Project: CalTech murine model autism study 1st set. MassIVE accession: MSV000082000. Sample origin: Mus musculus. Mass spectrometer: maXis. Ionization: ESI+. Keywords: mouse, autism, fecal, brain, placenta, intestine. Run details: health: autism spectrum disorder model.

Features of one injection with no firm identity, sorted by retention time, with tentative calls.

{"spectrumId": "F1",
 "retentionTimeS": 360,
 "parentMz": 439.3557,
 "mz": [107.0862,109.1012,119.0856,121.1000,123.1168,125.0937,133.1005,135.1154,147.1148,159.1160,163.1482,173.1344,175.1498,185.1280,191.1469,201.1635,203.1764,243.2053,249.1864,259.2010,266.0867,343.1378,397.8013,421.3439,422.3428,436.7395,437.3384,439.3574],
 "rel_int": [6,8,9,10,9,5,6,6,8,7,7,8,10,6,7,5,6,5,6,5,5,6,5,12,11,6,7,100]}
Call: Ion formula C30H47O2+; adduct and structure open.

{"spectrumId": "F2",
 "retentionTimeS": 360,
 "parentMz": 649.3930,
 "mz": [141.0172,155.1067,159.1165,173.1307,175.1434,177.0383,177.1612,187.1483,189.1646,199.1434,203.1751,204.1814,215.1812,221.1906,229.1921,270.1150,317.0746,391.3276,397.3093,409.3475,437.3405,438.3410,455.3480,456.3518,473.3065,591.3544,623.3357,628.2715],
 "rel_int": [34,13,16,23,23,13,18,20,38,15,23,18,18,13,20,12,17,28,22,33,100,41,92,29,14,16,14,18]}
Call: Tentative composition C36H57O10+. This scan alone may not settle the call.

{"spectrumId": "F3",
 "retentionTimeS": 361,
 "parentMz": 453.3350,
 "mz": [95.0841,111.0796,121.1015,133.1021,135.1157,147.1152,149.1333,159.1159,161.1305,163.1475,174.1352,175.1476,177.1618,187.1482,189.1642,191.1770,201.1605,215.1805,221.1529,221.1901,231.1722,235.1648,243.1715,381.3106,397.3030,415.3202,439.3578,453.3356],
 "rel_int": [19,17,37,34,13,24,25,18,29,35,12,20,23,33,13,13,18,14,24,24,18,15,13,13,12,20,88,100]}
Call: Ion formula C30H45O3+; adduct and structure open. Another ion of the same compound would help confirm this.

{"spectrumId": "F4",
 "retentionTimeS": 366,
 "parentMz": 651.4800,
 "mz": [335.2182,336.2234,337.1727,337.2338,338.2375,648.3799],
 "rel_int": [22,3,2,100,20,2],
 "ion": ["C18H32NaO4+","","","C18H34NaO4+","",""]}
Call: Tentative composition C36H68NaO8+. Another ion of the same compound would help confirm this.

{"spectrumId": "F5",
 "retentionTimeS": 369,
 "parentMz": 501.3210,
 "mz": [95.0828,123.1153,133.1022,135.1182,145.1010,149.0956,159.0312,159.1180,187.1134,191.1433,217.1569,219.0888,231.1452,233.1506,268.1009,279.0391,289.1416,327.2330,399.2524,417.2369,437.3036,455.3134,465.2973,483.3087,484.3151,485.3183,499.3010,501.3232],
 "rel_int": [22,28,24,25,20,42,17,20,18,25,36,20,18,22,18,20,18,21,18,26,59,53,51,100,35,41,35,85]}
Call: Losses from the precursor: H2O to 483.3087, CH2O2 to 455.3134, CH2O2 + H2O to 437.3036. Fragments with one fitting formula: 149.0956 C10H13O+, 145.1010 C11H13+. No confident formula. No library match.

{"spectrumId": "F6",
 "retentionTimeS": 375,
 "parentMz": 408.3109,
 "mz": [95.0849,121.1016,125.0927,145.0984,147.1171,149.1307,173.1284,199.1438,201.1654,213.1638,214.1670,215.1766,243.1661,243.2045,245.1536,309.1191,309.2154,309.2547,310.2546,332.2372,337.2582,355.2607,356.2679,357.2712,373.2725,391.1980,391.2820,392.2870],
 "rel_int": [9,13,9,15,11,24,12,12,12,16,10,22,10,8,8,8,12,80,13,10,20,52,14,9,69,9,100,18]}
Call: Losses from the precursor: H2O + NH3 to 373.2725. Fragments with one fitting formula: 95.0849 C7H11+. No confident formula. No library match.

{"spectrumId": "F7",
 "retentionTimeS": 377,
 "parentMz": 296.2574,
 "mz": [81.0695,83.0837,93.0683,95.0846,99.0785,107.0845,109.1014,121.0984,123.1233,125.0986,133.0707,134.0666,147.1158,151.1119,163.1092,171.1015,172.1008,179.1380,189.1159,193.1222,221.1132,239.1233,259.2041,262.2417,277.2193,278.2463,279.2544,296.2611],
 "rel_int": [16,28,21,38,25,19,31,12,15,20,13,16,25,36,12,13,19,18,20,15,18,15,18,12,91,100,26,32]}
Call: Ion formula C18H34NO2+; adduct and structure open. Some main peaks are unassigned, so the spectrum may be mixed.

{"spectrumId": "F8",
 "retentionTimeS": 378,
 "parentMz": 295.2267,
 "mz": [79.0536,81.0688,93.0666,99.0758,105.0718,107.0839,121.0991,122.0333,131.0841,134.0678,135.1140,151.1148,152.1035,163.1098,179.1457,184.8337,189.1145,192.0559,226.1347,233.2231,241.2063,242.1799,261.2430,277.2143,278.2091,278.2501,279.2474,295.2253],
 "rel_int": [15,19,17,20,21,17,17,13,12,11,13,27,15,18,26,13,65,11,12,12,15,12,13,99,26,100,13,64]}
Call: Ion formula C18H31O3+; adduct and structure open. Some main peaks are unassigned, so the spectrum may be mixed.

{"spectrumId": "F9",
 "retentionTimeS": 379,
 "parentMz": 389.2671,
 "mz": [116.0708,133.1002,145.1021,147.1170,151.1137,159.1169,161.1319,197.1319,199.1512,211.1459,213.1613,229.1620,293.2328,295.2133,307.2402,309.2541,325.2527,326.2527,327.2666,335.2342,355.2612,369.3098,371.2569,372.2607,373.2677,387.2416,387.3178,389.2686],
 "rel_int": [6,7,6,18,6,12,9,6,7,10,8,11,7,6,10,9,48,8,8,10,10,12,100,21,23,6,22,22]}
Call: Ion formula C24H37O4+; adduct and structure open.

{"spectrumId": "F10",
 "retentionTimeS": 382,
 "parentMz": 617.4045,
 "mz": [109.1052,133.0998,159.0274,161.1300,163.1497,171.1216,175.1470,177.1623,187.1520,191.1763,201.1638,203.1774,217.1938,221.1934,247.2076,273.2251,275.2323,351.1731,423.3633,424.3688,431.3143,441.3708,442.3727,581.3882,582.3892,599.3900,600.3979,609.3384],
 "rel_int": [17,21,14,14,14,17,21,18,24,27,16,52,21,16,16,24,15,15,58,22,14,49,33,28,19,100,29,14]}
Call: Tentative composition C36H57O8+.

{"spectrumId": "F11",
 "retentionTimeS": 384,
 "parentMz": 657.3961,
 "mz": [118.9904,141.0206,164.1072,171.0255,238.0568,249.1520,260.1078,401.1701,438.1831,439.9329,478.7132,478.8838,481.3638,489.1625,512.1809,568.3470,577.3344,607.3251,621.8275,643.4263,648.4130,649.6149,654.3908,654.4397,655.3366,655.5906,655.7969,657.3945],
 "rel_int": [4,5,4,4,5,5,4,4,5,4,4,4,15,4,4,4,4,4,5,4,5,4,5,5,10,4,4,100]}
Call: Tentative composition C36H58NaO9+.

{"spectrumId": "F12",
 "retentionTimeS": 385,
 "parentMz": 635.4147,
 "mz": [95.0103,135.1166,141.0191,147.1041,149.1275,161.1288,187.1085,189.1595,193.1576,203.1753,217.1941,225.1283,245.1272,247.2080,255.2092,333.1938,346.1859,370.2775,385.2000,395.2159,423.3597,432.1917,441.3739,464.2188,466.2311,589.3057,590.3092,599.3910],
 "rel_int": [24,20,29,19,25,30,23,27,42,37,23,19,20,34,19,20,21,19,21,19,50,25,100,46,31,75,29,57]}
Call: Ion formula C36H59O9+; adduct and structure open. This scan alone may not settle the call. Some main peaks are unassigned, so the spectrum may be mixed.

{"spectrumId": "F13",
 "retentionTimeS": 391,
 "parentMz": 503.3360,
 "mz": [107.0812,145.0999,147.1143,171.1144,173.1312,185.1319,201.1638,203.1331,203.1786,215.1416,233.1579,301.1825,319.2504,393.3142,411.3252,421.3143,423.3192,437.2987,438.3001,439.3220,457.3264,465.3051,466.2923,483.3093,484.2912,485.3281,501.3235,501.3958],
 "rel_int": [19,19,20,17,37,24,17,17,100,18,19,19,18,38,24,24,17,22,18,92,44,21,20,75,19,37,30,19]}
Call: [M+H]+ of C30H46O6; best candidate, uncertain: Medicagenic acid, CC1(C)CCC2(C(=O)O)CCC3(C)C(=CCC4C5(C)CC(O)C(O)C(C)(C(=O)O)C5CCC43C)C2C1.

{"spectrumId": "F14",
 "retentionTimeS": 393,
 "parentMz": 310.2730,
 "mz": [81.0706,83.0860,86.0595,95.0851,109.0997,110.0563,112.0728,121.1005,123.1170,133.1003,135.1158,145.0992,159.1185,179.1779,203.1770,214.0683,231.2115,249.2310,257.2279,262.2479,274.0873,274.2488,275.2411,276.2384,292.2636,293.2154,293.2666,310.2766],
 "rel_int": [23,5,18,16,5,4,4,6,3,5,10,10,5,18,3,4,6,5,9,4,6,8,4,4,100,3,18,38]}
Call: Ion formula C19H36NO2+; adduct and structure open. This scan alone may not settle the call.

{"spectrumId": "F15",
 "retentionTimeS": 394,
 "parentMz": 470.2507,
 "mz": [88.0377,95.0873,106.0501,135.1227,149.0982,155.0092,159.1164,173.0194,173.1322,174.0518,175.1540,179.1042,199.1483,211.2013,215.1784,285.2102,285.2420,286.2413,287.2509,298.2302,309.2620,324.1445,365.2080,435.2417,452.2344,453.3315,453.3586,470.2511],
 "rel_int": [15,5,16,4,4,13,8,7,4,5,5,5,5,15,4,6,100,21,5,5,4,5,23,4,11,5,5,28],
 "ion": ["","","C3H8NO3+","","","C3H8O5P+","C12H15+","C3H10O6P+","C13H17+","C3H13NO5P+","","","","","C16H23+","","C17H33O3+","","","","","","C17H34O6P+","","","","","C20H41NO9P+ (precursor)"]}
Call: Tentatively the lipid LPS 14:0 (C20H40NO9P, [M+H]+).
